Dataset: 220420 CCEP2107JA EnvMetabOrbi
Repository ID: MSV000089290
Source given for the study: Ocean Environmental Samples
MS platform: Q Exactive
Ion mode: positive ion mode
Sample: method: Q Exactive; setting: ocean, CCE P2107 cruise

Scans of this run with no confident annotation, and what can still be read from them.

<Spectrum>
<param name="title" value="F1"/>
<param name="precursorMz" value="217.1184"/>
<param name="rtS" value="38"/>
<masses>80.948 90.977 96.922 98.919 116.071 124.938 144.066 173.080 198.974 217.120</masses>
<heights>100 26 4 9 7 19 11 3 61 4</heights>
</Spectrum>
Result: Tentative composition C9H17N2O4+. A better scan would help confirm this. Much of the strong signal is not assigned to this ion.

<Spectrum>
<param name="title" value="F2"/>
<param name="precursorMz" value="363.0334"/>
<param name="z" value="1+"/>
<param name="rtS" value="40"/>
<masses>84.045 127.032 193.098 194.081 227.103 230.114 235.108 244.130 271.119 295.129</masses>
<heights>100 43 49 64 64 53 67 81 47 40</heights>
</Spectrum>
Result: Small ions: 84.045 C4H6NO+.

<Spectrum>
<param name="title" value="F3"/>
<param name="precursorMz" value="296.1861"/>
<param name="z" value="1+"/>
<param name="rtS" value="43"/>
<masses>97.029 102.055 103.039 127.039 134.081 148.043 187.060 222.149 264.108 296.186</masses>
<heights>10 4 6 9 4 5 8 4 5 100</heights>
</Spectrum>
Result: Small ions: 134.081 C5H12NO3+, 127.039 C6H7O3+, 103.039 C4H7O3+, 102.055 C4H8NO2+, 97.029 C5H5O2+.

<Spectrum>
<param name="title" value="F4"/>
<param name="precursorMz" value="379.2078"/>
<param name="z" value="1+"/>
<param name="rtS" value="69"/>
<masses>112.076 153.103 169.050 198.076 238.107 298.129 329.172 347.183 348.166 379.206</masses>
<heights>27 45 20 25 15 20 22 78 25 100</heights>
<label>"C6H10NO+" "C8H13N2O+" "C8H9O4+" "C9H12NO4+" "" "C14H20NO6+" "C15H25N2O6+" "C15H27N2O7+" "C15H26NO8+" "C16H31N2O8+ precursor"</label>
</Spectrum>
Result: Tentative composition C16H31N2O8+. Another ion of the same compound would help confirm this. Confidence 0.87.

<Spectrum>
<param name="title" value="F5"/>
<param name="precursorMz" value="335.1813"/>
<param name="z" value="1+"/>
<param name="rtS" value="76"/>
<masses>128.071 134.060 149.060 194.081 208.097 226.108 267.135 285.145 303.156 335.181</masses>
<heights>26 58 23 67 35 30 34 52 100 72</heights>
<label>"C6H10NO2+" "C8H8NO+" "C9H9O2+" "" "C11H14NO3+" "C11H16NO4+" "C13H19N2O4+" "C13H21N2O5+" "" "C14H27N2O7+ precursor"</label>
</Spectrum>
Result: Ion formula C14H27N2O7+; adduct and structure open. Another ion of the same compound would help confirm this. Confidence 0.93.

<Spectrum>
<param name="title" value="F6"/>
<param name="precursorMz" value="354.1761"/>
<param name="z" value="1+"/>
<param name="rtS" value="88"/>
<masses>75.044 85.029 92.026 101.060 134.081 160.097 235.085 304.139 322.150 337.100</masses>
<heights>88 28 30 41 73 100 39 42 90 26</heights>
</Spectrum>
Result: Precursor loses CH4O to 322.150. Candidate ion formulas, none certain: C14H28NO9+ (score 0.84, explains 89%). Under C14H28NO9+: fragments: 322.150 C13H24NO8+, 304.139 C13H22NO7+, 160.097 C7H14NO3+, 101.060 C5H9O2+, 85.029 C4H5O2+, 75.044 C3H7O2+.

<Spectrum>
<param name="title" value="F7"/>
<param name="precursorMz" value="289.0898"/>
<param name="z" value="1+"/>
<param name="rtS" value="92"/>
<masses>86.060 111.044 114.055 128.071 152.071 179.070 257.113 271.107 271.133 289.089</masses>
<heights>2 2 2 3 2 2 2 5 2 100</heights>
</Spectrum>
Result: Small ions: 152.071 C8H10NO2+, 128.071 C6H10NO2+, 114.055 C5H8NO2+, 111.044 C6H7O2+, 86.060 C4H8NO+.

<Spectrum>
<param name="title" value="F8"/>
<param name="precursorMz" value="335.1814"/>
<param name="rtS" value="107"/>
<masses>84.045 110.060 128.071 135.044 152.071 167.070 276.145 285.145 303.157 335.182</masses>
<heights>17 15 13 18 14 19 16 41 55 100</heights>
<label>"C4H6NO+" "C6H8NO+" "C6H10NO2+" "C8H7O2+" "C8H10NO2+" "C9H11O3+" "C12H22NO6+" "C13H21N2O5+" "" "C14H27N2O7+ precursor"</label>
</Spectrum>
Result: Tentative composition C14H27N2O7+. Another ion of the same compound would help confirm this. Confidence 0.86.

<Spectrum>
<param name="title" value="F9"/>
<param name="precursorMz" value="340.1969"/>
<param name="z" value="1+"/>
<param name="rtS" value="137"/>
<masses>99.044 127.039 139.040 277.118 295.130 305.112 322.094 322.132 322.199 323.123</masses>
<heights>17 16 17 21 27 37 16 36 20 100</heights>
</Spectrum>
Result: Tentative composition C14H30NO8+. The call may need more than this one scan.

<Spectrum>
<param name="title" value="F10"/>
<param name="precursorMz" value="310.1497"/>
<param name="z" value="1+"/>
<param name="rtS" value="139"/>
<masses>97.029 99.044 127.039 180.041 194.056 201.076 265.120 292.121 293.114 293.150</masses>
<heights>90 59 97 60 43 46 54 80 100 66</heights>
<label>"C5H5O2+" "C5H7O2+" "C6H7O3+" "" "" "C9H13O5+" "" "" "" ""</label>
</Spectrum>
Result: Ion formula C12H24NO8+; adduct and structure open. A better scan would help confirm this. Confidence 0.95.

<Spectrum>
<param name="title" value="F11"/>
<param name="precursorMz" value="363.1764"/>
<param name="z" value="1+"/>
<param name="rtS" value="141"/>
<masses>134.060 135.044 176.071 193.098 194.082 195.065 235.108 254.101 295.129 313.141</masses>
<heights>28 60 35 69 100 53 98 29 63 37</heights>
<label>"C8H8NO+" "C8H7O2+" "C10H10NO2+" "C10H13N2O2+" "C10H12NO3+" "C10H11O4+" "C12H15N2O3+" "" "C14H19N2O5+" "C14H21N2O6+"</label>
</Spectrum>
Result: Ion C15H27N2O8+, likely [M+H]+ of C15H26N2O8; structure open. Confidence 0.86.
Ranked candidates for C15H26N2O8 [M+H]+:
COC(=O)C1(OC)CC(O)C(NC(C)=O)C(C(NC(C)=O)C(C)O)O1 (in silico), p=0.13
not listed, p=0.87

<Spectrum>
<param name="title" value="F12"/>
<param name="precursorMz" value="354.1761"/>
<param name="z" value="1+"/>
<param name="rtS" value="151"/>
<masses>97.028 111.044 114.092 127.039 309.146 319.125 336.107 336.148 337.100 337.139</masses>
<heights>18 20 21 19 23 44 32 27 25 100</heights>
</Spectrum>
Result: Small ions: 127.039 C6H7O3+, 114.092 C6H12NO+, 111.044 C6H7O2+, 97.028 C5H5O2+.

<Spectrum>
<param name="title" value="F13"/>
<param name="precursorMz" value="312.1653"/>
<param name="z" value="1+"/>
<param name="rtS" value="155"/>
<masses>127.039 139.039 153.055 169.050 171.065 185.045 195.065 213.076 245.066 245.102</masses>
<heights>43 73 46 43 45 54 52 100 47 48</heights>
<label>"C6H7O3+" "C7H7O3+" "C8H9O3+" "C8H9O4+" "C8H11O4+" "" "C10H11O4+" "C10H13O5+" "" "C11H17O6+"</label>
</Spectrum>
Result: Ion C12H26NO8+, likely [M+NH4]+ of C12H22O8; structure open. Confidence 0.88.

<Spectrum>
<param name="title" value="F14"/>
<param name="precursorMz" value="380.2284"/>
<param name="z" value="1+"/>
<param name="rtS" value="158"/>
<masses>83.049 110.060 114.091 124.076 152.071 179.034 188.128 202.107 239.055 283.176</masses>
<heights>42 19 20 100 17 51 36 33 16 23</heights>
<label>"C5H7O+" "C6H8NO+" "C6H12NO+" "C7H10NO+" "C8H10NO2+" "C9H7O4+" "C9H18NO3+" "C9H16NO4+" "" "C12H27O7+"</label>
</Spectrum>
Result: Ion C17H34NO8+, likely [M+H]+ of C17H33NO8; structure open. Confidence 0.72.

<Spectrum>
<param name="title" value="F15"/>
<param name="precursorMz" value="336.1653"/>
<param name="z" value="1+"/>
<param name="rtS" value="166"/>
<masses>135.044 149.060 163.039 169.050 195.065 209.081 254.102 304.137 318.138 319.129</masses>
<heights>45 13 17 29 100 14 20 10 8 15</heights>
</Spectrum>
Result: Likely calcium adduct ion: CaC9H29N4O5Na+. Confidence 0.53.

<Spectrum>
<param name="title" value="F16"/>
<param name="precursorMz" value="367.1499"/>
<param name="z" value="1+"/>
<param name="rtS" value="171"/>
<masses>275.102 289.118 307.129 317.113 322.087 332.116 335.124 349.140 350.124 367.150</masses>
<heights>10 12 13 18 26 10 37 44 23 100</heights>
<label>"" "C15H17N2O4+" "C15H19N2O5+" "C16H17N2O5+" "" "" "C16H19N2O6+" "C17H21N2O6+" "C17H20NO7+" "C17H23N2O7+ precursor"</label>
</Spectrum>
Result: Tentative composition C17H23N2O7+. Confidence 0.78.

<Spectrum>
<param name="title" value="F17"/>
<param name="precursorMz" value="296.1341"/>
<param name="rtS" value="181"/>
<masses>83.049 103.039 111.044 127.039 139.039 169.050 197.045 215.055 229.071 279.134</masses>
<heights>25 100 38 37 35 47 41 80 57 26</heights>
<label>"C5H7O+" "C4H7O3+" "C6H7O2+" "C6H7O3+" "C7H7O3+" "C8H9O4+" "C9H9O5+" "C9H11O6+" "C10H13O6+" ""</label>
</Spectrum>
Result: Ion C11H22NO8+, likely [M+NH4]+ of C11H18O8; structure open. Confidence 0.86.

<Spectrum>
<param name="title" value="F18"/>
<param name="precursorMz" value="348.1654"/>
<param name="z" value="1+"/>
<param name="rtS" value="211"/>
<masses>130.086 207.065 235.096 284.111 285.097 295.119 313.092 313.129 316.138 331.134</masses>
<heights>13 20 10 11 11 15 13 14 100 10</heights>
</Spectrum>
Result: Tentative composition C15H26NO8+.

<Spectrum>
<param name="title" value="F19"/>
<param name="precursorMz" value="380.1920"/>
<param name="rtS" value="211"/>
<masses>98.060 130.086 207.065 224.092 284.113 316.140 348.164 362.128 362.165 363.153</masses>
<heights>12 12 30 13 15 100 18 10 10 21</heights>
<label>"C5H8NO+" "C6H12NO2+" "C11H11O4+" "" "C13H18NO6+" "C14H22NO7+" "" "" "" ""</label>
</Spectrum>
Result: Ion C16H30NO9+, likely [M+H]+ of C16H29NO9; structure open. Confidence 0.85.

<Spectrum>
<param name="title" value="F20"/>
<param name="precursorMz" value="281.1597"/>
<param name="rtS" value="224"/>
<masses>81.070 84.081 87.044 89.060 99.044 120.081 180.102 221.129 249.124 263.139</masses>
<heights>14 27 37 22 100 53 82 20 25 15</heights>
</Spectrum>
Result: Small ions: 120.081 C8H10N+, 89.060 C4H9O2+, 87.044 C4H7O2+, 84.081 C5H10N+, 81.070 C6H9+.

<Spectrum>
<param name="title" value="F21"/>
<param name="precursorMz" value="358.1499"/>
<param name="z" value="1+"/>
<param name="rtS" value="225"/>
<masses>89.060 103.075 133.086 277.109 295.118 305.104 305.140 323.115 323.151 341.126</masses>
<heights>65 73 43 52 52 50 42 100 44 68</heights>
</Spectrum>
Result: Ion formula C16H24NO8+; adduct and structure open.

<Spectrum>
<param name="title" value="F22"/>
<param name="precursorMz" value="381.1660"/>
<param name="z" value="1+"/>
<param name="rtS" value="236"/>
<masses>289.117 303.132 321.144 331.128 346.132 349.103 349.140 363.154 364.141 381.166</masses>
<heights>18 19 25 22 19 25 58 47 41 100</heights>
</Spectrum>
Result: Tentative composition C18H25N2O7+.

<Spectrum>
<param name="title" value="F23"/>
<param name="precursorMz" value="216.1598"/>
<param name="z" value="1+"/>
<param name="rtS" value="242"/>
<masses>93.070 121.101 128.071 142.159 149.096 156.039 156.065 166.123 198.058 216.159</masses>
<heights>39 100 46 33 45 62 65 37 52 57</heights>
<label>"C7H9+" "C9H13+" "C6H10NO2+" "C9H20N+" "C10H13O+" "" "" "C10H16NO+" "" "C11H22NO3+ precursor"</label>
</Spectrum>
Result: Tentative composition C11H22NO3+. Confidence 0.54.

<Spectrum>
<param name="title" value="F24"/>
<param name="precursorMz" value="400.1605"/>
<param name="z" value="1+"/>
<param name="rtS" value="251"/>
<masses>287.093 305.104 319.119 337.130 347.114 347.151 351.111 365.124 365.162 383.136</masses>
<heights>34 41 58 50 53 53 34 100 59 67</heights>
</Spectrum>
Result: Ion C18H26NO9+, likely [M+NH4]+ of C18H22O9; structure open.

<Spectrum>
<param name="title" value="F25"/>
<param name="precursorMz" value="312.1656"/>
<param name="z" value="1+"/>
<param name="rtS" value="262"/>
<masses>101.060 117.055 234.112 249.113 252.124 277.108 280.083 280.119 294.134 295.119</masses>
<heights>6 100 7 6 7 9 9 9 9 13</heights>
<label>"C5H9O2+" "C5H9O3+" "" "" "" "" "" "" "" ""</label>
</Spectrum>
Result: Tentatively COC(=O)COCCOCCOCCOCC(=O)OC or a related isomer (C12H22O8, [M+NH4]+). Confidence 0.50.
Ranked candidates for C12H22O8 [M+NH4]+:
COC(=O)COCCOCCOCCOCC(=O)OC, p=0.16
O=C(O)CCOCCOCCOCCOCCC(=O)O, p=0.06
not listed, p=0.78

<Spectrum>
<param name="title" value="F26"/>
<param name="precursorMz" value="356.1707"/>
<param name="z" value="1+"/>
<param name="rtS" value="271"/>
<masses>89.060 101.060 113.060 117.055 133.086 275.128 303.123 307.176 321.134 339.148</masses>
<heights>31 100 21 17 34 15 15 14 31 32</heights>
<label>"C4H9O2+" "C5H9O2+" "C6H9O2+" "C5H9O3+" "C6H13O3+" "C16H19O4+" "C17H19O5+" "" "C17H21O6+" ""</label>
</Spectrum>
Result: Ion C17H26NO7+, likely [M+NH4]+ of C17H22O7; structure open. A better scan would help confirm this. Confidence 0.92.

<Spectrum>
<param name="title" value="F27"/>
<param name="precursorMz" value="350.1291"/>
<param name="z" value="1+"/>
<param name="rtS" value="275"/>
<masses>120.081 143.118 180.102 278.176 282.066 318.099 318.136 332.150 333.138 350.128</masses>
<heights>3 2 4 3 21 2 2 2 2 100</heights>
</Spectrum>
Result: Precursor loses C5H8 to 282.066. Small ions: 143.118 C7H15N2O+, 120.081 C8H10N+.

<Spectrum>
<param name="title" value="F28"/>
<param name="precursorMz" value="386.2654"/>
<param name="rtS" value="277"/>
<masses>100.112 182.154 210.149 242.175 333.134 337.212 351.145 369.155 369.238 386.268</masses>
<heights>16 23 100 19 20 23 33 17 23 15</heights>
<label>"C6H14N+" "C11H20NO+" "C12H20NO2+" "C13H24NO3+" "" "C18H29N2O4+" "" "" "C19H33N2O5+" "C19H36N3O5+ precursor"</label>
</Spectrum>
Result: Ion C19H36N3O5+, likely [M+H]+ of C19H35N3O5; structure open. Confidence 0.74.

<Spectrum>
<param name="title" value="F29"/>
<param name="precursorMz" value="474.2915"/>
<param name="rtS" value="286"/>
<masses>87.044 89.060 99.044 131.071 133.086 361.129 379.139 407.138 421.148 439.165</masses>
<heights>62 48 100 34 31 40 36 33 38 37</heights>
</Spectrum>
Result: Tentative composition C20H44NO11+. The call may need more than this one scan. Much of the strong signal is not assigned to this ion.

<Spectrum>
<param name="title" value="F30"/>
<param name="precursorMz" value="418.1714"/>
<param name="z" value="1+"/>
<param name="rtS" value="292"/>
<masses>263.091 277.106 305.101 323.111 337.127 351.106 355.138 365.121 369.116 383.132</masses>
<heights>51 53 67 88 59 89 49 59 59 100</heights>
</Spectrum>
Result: Ion C18H28NO10+, likely [M+NH4]+ of C18H24O10; structure open.
